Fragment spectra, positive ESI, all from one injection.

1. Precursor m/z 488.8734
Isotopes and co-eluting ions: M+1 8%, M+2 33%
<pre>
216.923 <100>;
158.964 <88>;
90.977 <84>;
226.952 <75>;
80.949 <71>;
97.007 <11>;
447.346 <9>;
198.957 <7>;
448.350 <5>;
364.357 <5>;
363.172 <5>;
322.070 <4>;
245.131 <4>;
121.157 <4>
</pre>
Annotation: Likely inorganic or metal-containing ion. (p = 0.80). It comes off at 7.8 min. CE 27.5.

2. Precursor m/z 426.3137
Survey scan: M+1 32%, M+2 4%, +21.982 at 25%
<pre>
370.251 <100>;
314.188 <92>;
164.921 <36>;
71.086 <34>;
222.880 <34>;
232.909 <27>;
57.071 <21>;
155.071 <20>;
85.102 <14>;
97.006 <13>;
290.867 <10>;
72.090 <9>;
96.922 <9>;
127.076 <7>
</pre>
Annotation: Mass differences fit C4H8 to 370.251. Low-mass fragments fit 155.071 C8H11O3+, 127.076 C7H11O2+. No confident formula. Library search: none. It comes off at 7.9 min. CE 27.5.

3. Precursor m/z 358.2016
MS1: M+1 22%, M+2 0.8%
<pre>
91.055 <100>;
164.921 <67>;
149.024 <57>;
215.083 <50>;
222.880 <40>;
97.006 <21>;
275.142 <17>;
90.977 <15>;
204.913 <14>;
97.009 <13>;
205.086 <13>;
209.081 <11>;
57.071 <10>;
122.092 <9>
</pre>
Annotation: Ion formula probably C21H28NO4+. The call may need more than this one scan. It comes off at 7.9 min. CE 27.5.

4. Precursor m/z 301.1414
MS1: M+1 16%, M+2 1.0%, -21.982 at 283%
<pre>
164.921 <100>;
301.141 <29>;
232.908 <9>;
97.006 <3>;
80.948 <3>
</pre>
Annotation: The ion is C16H22NaO4+. Another ion of the same compound would help confirm this. Some main peaks are unassigned, so the spectrum may be mixed. It comes off at 7.9 min. CE 27.5.

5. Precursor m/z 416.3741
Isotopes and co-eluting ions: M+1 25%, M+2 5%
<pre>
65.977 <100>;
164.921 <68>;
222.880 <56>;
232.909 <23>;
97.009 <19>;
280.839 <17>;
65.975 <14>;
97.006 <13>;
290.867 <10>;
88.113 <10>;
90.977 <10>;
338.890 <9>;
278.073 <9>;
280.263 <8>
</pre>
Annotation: Ion formula probably C24H50NO4+. This scan alone may not settle the call. Some main peaks are unassigned, so the spectrum may be mixed. It comes off at 7.9 min. CE 27.5.

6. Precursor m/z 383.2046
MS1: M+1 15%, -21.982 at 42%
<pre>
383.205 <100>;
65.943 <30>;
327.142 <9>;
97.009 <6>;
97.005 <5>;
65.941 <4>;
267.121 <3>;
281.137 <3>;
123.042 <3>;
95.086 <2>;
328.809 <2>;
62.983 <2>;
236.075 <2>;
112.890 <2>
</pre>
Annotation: The ion is C18H32NaO7+. This scan alone may not settle the call. It comes off at 7.9 min. CE 27.5.

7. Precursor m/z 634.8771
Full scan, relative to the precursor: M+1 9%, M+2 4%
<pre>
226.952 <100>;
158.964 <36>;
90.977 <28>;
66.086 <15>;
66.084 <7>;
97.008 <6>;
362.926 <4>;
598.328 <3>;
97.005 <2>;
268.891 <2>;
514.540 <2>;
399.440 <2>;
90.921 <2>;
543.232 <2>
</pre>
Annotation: Likely inorganic or metal-containing ion. (p = 0.80). It comes off at 7.9 min. CE 27.5.

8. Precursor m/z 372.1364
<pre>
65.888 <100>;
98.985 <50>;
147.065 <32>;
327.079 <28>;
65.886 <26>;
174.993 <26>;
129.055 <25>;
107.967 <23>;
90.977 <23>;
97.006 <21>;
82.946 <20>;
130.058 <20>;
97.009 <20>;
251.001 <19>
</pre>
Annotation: Low-mass fragments fit 147.065 C6H11O4+, 129.055 C6H9O3+. No confident formula. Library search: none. The spectrum may be mixed. It comes off at 7.9 min. CE 27.5.

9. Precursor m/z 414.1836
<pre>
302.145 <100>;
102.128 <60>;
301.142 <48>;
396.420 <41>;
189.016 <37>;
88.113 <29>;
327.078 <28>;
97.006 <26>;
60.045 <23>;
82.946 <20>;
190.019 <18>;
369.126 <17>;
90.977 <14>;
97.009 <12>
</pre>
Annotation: Low-mass fragments fit 102.128 C6H16N+. No confident formula. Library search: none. The spectrum may be mixed. It comes off at 7.9 min. CE 27.5.

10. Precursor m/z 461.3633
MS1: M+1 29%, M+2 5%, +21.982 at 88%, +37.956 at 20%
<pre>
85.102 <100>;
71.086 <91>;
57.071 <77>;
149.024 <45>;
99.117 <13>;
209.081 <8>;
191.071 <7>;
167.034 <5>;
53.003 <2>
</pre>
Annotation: Tentatively CC(C)CCCCCCCCOC(=O)c1ccccc1C(=O)OCCCCCCCC(C)C or a related isomer (C29H48O4, [M+H]+). (p = 0.51). It comes off at 7.9 min. CE 27.5.
Possible structures for C29H48O4 [M+H]+ (probability): CC(C)CCCCCCCCOC(=O)c1ccccc1C(=O)OCCCCCCCC(C)C 16%; 1-O-decyl 2-O-undecyl benzene-1,2-dicarboxylate, CCCCCCCCCCCOC(=O)c1ccccc1C(=O)OCCCCCCCCCC 8%; CC(C)CCCCCCCCCCOC(=O)c1ccccc1C(=O)OCCCCCC(C)C 5%; 1-O-decyl 2-O-(9-methyldecyl) benzene-1,2-dicarboxylate, CCCCCCCCCCOC(=O)c1ccccc1C(=O)OCCCCCCCCC(C)C 4%; 2-O-(8-methylnonyl) 1-O-undecyl benzene-1,2-dicarboxylate, CCCCCCCCCCCOC(=O)c1ccccc1C(=O)OCCCCCCCC(C)C 3%; other 64%
Peak formulas, by exact mass: 209.081 C11H13O4+; 191.071 C11H11O3+; 167.034 C8H7O4+; 149.024 C8H5O3+; 99.117 C7H15+; 85.102 C6H13+; 71.086 C5H11+; 57.071 C4H9+

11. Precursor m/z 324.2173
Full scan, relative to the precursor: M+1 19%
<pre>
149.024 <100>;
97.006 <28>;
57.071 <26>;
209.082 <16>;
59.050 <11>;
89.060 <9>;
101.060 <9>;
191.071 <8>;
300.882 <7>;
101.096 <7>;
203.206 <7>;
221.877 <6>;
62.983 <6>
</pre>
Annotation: Likely formula C18H26O4 ([M+NH4]+, ion C18H30NO4+). (p = 0.74). It comes off at 7.9 min. CE 27.5.
Possible structures for C18H26O4 [M+NH4]+ (probability): 2-O-heptyl 1-O-propyl benzene-1,2-dicarboxylate, CCCCCCCOC(=O)c1ccccc1C(=O)OCCC 16%; CCCOC(=O)c1ccccc1C(=O)OC(C(C)C)C(C)C 6%; 4-O-heptyl 1-O-propyl benzene-1,4-dicarboxylate, CCCCCCCOC(=O)c1ccc(C(=O)OCCC)cc1 5%; 3-O-heptyl 1-O-propyl benzene-1,3-dicarboxylate, CCCCCCCOC(=O)c1cccc(C(=O)OCCC)c1 3%; other 70%
Peak formulas, by exact mass: 209.082 C11H13O4+ (C7H17N lost); 149.024 C8H5O3+ (C10H25NO lost); 101.096 C6H13O+; 101.060 C5H9O2+; 59.050 C3H7O+; 57.071 C4H9+

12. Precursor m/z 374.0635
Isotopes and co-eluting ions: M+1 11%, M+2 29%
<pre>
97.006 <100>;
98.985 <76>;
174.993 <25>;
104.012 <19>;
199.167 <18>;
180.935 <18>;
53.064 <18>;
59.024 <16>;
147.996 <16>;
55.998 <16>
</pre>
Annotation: Likely inorganic or metal-containing ion. This scan alone may not settle the call. (p = 0.78). It comes off at 7.9 min. CE 27.5.

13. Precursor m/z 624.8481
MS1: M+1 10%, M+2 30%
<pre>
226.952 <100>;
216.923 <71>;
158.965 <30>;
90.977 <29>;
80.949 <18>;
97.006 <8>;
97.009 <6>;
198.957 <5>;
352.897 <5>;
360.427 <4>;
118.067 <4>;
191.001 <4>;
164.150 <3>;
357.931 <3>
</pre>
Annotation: Likely inorganic or metal-containing ion. (p = 0.80). It comes off at 7.9 min. CE 27.5.

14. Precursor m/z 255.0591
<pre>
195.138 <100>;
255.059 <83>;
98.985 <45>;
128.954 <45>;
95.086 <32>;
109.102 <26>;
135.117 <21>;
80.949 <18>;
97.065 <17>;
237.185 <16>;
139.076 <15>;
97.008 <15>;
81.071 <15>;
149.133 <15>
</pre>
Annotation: No confident formula. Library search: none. The spectrum may be mixed. It comes off at 8.0 min. CE 27.5.

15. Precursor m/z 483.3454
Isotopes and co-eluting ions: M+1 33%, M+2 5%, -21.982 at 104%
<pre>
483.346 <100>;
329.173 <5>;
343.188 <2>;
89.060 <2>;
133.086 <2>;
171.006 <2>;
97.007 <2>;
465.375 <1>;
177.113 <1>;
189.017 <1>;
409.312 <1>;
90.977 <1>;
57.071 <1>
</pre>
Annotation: Tentatively 1-O-decyl 2-O-(9-methyldecyl) benzene-1,2-dicarboxylate, CCCCCCCCCCOC(=O)c1ccccc1C(=O)OCCCCCCCCC(C)C or a related isomer (C29H48O4, [M+Na]+). (p = 0.52). It comes off at 8.0 min. CE 27.5.
Possible structures for C29H48O4 [M+Na]+ (probability): 1-O-decyl 2-O-undecyl benzene-1,2-dicarboxylate, CCCCCCCCCCCOC(=O)c1ccccc1C(=O)OCCCCCCCCCC 30%; 1-O-decyl 2-O-(9-methyldecyl) benzene-1,2-dicarboxylate, CCCCCCCCCCOC(=O)c1ccccc1C(=O)OCCCCCCCCC(C)C 17%; 2-O-(8-methylnonyl) 1-O-undecyl benzene-1,2-dicarboxylate, CCCCCCCCCCCOC(=O)c1ccccc1C(=O)OCCCCCCCC(C)C 10%; CC(C)CCCCCCCCOC(=O)c1ccccc1C(=O)OCCCCCCCC(C)C 8%; other 35%
Peak formulas, by exact mass: 483.346 C29H48NaO4+ (precursor); 409.312 C28H41O2+ (CH7NaO2 lost); 343.188 C19H28NaO4+ (C10H20 lost); 329.173 C18H26NaO4+ (C11H22 lost); 189.017 C8H6NaO4+; 57.071 C4H9+

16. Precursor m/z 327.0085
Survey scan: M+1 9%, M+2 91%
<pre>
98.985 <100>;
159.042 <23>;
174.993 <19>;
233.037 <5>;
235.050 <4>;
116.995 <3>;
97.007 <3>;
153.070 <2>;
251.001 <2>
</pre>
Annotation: Ion formula probably C9H19Cl3O4P+. It comes off at 8.0 min. CE 27.5.

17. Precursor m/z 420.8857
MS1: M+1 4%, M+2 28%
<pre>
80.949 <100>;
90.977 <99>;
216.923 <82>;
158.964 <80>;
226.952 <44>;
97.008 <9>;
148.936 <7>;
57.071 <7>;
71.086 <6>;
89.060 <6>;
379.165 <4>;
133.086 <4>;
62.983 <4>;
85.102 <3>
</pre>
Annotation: Likely inorganic or metal-containing ion. (p = 0.80). It comes off at 8.0 min. CE 27.5.

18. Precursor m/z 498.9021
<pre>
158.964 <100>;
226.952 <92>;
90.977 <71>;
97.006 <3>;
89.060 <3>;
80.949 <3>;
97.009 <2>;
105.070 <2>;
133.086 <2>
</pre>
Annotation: Likely salt cluster ion: C7H3O10F6Na6+. (p = 0.96) The spectrum may be mixed. It comes off at 8.0 min. CE 27.5.

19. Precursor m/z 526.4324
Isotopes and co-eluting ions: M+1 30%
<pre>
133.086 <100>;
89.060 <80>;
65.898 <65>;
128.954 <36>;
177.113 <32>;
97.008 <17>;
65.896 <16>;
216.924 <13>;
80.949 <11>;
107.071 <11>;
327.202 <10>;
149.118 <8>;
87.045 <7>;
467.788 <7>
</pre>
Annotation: Ion formula probably C27H60NO8+. The call may need more than this one scan. (p = 0.69). It comes off at 8.0 min. CE 27.5.
Possible structures for C27H56O8 [M+NH4]+ (probability): CCCCCCCCCCCCCOCCOCCOCCOCCOCCOCCOCCO 28%; CC(C)CCCCCCCCCCOCCOCCOCCOCCOCCOCCOCCO 3%; other 69%
Peak formulas, by exact mass: 327.202 C14H31O8+ (C13H29N lost); 149.118 C7H17O3+; 107.071 C4H11O3+; 87.045 C4H7O2+

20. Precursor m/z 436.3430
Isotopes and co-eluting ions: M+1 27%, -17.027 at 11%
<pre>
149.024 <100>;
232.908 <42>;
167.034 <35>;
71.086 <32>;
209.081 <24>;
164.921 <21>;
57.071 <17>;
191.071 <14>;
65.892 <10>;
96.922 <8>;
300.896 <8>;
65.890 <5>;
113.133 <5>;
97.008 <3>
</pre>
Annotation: Tentatively Diisononyl phthalate, CC(C)CCCCCCOC(=O)c1ccccc1C(=O)OCCCCCCC(C)C or a related isomer (C26H42O4, [M+NH4]+). (p = 0.68). It comes off at 8.0 min. CE 27.5.
Possible structures for C26H42O4 [M+NH4]+ (probability): Diisononyl phthalate, CC(C)CCCCCCOC(=O)c1ccccc1C(=O)OCCCCCCC(C)C 27%; 3-O-pentadecyl 1-O-propyl benzene-1,3-dicarboxylate, CCCCCCCCCCCCCCCOC(=O)c1cccc(C(=O)OCCC)c1 3%; Dinonyl phthalate, CCCCCCCCCOC(=O)c1ccccc1C(=O)OCCCCCCCCC 3%; Octyl decyl phthalate, CCCCCCCCCCOC(=O)c1ccccc1C(=O)OCCCCCCCC 3%; other 64%
Peak formulas, by exact mass: 209.081 C11H13O4+; 191.071 C11H11O3+; 167.034 C8H7O4+; 149.024 C8H5O3+; 113.133 C8H17+; 71.086 C5H11+; 57.071 C4H9+

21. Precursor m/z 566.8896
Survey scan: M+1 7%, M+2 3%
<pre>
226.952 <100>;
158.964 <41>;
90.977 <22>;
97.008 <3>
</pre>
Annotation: Likely inorganic or metal-containing ion. (p = 0.80). It comes off at 8.0 min. CE 27.5.

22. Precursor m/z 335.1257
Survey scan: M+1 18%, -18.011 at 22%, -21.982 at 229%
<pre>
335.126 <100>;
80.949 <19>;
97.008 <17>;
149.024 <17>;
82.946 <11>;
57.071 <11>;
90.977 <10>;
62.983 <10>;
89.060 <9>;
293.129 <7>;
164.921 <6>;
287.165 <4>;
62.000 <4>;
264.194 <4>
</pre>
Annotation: The ion is C19H20NaO4+. Another ion of the same compound would help confirm this. It comes off at 8.0 min. CE 27.5.

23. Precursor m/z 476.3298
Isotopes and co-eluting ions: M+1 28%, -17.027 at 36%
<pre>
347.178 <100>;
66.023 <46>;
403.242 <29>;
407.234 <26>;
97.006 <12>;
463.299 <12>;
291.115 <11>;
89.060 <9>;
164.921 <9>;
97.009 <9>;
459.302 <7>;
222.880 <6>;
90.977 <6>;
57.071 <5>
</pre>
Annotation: [M+NH4]+ of C28H43O3P; best candidate, uncertain: bis(2,4-ditert-butylphenyl) hydrogen phosphite, CC(C)(C)c1ccc(OP(O)Oc2ccc(C(C)(C)C)cc2C(C)(C)C)c(C(C)(C)C)c1. This scan alone may not settle the call. (p = 0.52). It comes off at 8.0 min. CE 27.5.
Possible structures for C28H43O3P [M+NH4]+ (probability): bis(2,4-ditert-butylphenyl) hydrogen phosphite, CC(C)(C)c1ccc(OP(O)Oc2ccc(C(C)(C)C)cc2C(C)(C)C)c(C(C)(C)C)c1 52%; other 48%
Peak formulas, by exact mass: 403.242 C24H36O3P+ (C4H11N lost); 347.178 C20H28O3P+ (C8H19N lost); 291.115 C16H20O3P+ (C12H27N lost); 97.006 CH6O3P+; 57.071 C4H9+

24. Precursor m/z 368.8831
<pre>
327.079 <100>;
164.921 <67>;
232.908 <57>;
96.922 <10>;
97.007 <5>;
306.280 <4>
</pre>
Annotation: Likely inorganic or metal-containing ion. (p = 0.80) The spectrum may be mixed. It comes off at 8.0 min. CE 27.5.

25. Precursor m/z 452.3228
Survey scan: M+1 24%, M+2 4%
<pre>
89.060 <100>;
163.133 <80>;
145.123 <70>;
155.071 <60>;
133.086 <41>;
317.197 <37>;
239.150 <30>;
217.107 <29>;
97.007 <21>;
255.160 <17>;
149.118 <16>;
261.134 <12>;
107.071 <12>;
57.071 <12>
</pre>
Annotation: Likely Bis[2-(2-butoxyethoxy)ethyl] hexandioate, CCCCOCCOCCOC(=O)CCCCC(=O)OCCOCCOCCCC (C22H42O8, [M+NH4]+). (p = 0.71). It comes off at 8.1 min. CE 27.5.
Possible structures for C22H42O8 [M+NH4]+ (probability): Bis[2-(2-butoxyethoxy)ethyl] hexandioate, CCCCOCCOCCOC(=O)CCCCC(=O)OCCOCCOCCCC 71%; other 29%
Peak formulas, by exact mass: 239.150 C10H23O6+; 217.107 C10H17O5+; 163.133 C8H19O3+ (piece *OCCOCCOCCCC); 155.071 C8H11O3+; 149.118 C7H17O3+; 145.123 C8H17O2+ (piece *CCOCCOCCCC); 133.086 C6H13O3+; 107.071 C4H11O3+; 89.060 C4H9O2+; 57.071 C4H9+ (piece *CCCC)

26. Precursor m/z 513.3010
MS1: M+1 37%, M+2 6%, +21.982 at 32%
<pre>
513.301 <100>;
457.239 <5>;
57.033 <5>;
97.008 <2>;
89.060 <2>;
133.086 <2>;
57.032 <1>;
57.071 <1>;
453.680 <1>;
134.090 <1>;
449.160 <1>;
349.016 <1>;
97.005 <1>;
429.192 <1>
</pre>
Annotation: Mass differences fit C4H8 to 457.239. Low-mass fragments fit 133.086 C6H13O3+, 89.060 C4H9O2+, 57.033 C3H5O+. Possible markers: 133.086 (polyethylene glycol unit), 89.060 (polyethylene glycol unit). No confident formula. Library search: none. It comes off at 8.1 min. CE 27.5.

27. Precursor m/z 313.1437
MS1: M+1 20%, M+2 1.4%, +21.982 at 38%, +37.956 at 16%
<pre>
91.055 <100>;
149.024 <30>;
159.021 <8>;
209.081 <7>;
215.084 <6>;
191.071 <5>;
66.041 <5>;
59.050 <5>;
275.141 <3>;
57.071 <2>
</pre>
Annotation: [M+H]+ of C19H20O4; probably Benzyl butyl phthalate, CCCCOC(=O)c1ccccc1C(=O)OCc1ccccc1 or a near isomer. Likely class: Benzene and substituted derivatives. (p = 0.83). It comes off at 8.1 min. CE 27.5.
Possible structures for C19H20O4 [M+H]+ (probability): Benzyl butyl phthalate, CCCCOC(=O)c1ccccc1C(=O)OCc1ccccc1 83%; other 17%
Peak formulas, by exact mass: 209.081 C11H13O4+ (C8H8 lost); 191.071 C11H11O3+ (C8H10O lost); 149.024 C8H5O3+ (C11H16O lost); 91.055 C7H7+; 59.050 C3H7O+

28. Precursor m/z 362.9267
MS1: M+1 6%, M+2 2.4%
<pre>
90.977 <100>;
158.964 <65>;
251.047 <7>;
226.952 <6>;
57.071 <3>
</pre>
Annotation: Likely salt cluster ion: C5H5O10Na6+. (p = 0.94). It comes off at 8.1 min. CE 27.5.

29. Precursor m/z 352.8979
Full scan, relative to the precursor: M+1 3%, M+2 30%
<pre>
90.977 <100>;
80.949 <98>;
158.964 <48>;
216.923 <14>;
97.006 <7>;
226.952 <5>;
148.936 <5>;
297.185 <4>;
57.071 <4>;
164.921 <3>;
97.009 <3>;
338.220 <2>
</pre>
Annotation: Likely inorganic or metal-containing ion. (p = 0.80). It comes off at 8.1 min. CE 27.5.

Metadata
Organism: Homo sapiens
Mass spectrometer: Thermo Q Exactive Orbitrap
Strain: TERT-hWA
Extract: hexane phase
Material: Adipocyte spheroids
Method: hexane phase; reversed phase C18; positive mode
Treatment: adipogenic differentiation cocktail
Time: day 0
Project: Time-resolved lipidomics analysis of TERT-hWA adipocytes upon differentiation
